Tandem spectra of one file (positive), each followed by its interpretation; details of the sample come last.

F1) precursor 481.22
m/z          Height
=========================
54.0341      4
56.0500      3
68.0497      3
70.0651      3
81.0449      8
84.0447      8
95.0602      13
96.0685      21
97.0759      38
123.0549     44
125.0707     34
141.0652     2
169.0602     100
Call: Fragments with one fitting formula: 125.0707 C6H9N2O+, 123.0549 C6H7N2O+, 97.0759 C5H9N2+, 95.0602 C5H7N2+, 84.0447 C4H6NO+, 81.0449 C4H5N2+. Observed at 7.7 min.

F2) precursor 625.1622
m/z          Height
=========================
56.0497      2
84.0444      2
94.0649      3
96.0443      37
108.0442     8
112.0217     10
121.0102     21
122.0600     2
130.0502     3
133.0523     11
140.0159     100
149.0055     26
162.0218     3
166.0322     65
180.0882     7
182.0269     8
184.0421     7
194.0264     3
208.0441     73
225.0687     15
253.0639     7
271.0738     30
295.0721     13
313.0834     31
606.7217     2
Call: Fragments with one fitting formula: 108.0442 C6H6NO+, 96.0443 C5H6NO+. Observed at 7.8 min.

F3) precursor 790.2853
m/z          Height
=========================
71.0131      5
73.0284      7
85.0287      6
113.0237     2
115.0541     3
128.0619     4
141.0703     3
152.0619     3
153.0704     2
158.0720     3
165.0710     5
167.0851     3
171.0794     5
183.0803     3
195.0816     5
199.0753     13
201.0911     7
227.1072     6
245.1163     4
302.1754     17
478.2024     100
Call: Fragments with one fitting formula: 85.0287 C4H5O2+, 73.0284 C3H5O2+, 71.0131 C3H3O2+. Observed at 7.8 min.

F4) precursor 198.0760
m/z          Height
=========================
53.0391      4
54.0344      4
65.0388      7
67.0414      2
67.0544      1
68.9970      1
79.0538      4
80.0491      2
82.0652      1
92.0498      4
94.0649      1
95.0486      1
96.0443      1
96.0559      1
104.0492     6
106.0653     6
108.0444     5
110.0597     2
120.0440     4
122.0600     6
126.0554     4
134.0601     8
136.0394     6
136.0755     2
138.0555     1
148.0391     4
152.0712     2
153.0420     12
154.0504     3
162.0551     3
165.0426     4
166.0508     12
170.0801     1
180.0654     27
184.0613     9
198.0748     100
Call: Fragments with one fitting formula: 136.0755 C8H10NO+, 126.0554 C6H8NO2+, 122.0600 C7H8NO+, 120.0440 C7H6NO+, 110.0597 C6H8NO+, 108.0444 C6H6NO+, 106.0653 C7H8N+, 104.0492 C7H6N+, 96.0443 C5H6NO+, 92.0498 C6H6N+, 80.0491 C5H6N+, 79.0538 C6H7+, 67.0544 C5H7+, 65.0388 C5H5+. Observed at 8.2 min.

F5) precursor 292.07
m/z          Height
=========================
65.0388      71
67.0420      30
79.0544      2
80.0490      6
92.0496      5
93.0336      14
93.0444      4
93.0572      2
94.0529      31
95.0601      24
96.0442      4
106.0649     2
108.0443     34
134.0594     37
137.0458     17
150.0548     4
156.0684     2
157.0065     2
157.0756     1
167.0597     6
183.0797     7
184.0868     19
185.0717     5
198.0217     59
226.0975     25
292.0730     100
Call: Fragments with one fitting formula: 137.0458 C5H5N4O+, 108.0443 C6H6NO+, 96.0442 C5H6NO+, 95.0601 C5H7N2+, 93.0444 C5H5N2+, 93.0336 C6H5O+, 92.0496 C6H6N+, 80.0490 C5H6N+, 65.0388 C5H5+. Observed at 8.4 min.

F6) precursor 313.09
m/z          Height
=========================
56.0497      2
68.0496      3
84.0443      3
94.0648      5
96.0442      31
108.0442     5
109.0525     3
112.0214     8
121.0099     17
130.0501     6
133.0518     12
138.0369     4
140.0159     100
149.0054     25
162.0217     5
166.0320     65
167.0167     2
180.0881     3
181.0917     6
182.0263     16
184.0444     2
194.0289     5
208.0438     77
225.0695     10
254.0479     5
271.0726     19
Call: Fragments with one fitting formula: 130.0501 C5H8NO3+, 108.0442 C6H6NO+, 96.0442 C5H6NO+, 94.0648 C6H8N+. Observed at 8.4 min.

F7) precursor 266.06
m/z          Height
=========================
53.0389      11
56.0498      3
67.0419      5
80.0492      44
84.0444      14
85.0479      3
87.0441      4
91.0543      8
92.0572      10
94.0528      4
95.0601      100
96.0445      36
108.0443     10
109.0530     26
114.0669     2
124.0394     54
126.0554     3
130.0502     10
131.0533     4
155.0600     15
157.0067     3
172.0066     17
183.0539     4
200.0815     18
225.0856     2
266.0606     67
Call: Fragments with one fitting formula: 124.0394 C6H6NO2+, 108.0443 C6H6NO+, 96.0445 C5H6NO+, 95.0601 C5H7N2+, 91.0543 C7H7+, 84.0444 C4H6NO+, 80.0492 C5H6N+, 53.0389 C4H5+. Observed at 8.5 min.

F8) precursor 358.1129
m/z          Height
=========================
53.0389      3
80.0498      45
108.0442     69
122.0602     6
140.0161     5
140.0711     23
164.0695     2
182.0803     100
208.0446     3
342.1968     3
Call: Fragments with one fitting formula: 122.0602 C7H8NO+, 108.0442 C6H6NO+, 80.0498 C5H6N+. Observed at 8.6 min.

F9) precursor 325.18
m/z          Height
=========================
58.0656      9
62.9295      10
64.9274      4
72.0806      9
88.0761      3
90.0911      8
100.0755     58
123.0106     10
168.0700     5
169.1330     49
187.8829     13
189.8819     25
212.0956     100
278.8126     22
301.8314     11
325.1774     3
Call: Fragments with one fitting formula: 100.0755 C5H10NO+, 90.0911 C4H12NO+, 72.0806 C4H10N+, 58.0656 C3H8N+. Observed at 8.7 min.

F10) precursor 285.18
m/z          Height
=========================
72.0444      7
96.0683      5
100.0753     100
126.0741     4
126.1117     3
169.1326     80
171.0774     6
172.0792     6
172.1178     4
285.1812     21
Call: Fragments with one fitting formula: 100.0753 C5H10NO+, 72.0444 C3H6NO+. Observed at 8.8 min.

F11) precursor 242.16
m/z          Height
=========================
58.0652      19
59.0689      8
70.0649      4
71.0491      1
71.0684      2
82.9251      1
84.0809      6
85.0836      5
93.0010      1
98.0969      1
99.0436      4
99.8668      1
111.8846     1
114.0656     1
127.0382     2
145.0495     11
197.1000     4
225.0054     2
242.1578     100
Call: Not annotated. Observed at 8.9 min.

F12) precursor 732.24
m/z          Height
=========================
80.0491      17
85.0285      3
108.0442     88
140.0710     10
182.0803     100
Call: Fragments with one fitting formula: 140.0710 C7H10NO2+, 108.0442 C6H6NO+, 80.0491 C5H6N+. Observed at 9.2 min.

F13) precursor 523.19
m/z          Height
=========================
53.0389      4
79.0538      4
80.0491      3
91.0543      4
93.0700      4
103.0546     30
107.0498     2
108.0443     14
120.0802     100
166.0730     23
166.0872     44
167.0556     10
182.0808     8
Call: Fragments with one fitting formula: 108.0443 C6H6NO+, 103.0546 C8H7+. Observed at 9.3 min.

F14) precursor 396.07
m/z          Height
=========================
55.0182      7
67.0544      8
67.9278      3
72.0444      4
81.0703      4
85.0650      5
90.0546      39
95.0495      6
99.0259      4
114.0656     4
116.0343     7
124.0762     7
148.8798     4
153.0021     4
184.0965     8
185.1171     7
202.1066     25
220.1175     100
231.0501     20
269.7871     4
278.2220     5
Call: Fragments with one fitting formula: 124.0762 C7H10NO+, 116.0343 C4H6NO3+, 95.0495 C6H7O+, 90.0546 C3H8NO2+, 67.0544 C5H7+, 55.0182 C3H3O+. Observed at 9.3 min.

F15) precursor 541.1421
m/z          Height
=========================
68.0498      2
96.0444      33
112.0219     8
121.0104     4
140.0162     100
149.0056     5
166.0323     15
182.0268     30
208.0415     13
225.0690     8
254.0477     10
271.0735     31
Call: Fragments with one fitting formula: 96.0444 C5H6NO+. Observed at 9.5 min.

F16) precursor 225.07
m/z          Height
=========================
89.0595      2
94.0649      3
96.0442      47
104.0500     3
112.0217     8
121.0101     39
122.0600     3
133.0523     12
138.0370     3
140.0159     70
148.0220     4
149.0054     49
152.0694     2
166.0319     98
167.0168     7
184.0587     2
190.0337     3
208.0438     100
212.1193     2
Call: Fragments with one fitting formula: 96.0442 C5H6NO+. Observed at 9.6 min.

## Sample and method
Organism: Homo sapiens
Instrument: Q Exactive
This injection: clinical group: resistant hypertension patients; material: urine; smoking: NonSmoker; method: pHILIC, Q Exactive, positive mode MS/MS; extract: chloroform/methanol/water (1:3:1)
Dataset: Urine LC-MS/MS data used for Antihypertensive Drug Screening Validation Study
